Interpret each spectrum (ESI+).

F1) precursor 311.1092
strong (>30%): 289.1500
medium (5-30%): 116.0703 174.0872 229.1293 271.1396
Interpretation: Low-mass fragments fit 174.0872 C6H12N3O3+, 116.0703 C5H10NO2+.

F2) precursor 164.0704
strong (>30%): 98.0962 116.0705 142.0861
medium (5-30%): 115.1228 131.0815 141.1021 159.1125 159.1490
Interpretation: Best ion formula, uncertain: C9H10NO2+. Much of the strong signal is not assigned to this ion.

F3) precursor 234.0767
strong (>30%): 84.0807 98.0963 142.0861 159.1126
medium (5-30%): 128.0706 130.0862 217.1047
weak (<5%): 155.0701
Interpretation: Tentative formulas, best first: C12H12NO4+ (score 0.63, explains 65%). If right, neutral C12H11NO4, [M+H]+.

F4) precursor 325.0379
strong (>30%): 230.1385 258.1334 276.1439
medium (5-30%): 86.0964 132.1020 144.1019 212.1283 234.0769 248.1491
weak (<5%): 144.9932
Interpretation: Low-mass fragments fit 86.0964 C5H12N+.

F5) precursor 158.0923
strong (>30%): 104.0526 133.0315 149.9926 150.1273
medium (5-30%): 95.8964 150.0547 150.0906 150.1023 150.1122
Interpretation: No annotation.

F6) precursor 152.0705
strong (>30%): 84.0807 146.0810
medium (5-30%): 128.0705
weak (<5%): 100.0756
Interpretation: Ion formula C8H10NO2+; adduct and structure open. Much of the strong signal is not assigned to this ion.

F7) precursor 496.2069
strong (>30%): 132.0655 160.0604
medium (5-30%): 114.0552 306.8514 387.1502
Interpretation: Low-mass fragments fit 132.0655 C5H10NO3+, 114.0552 C5H8NO2+.

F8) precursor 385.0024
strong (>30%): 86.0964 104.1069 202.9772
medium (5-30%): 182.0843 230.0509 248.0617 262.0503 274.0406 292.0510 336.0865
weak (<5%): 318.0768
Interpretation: Low-mass fragments fit 104.1069 C5H14NO+, 86.0964 C5H12N+. Commonly read as 104.1069 (choline), though other structures fit.
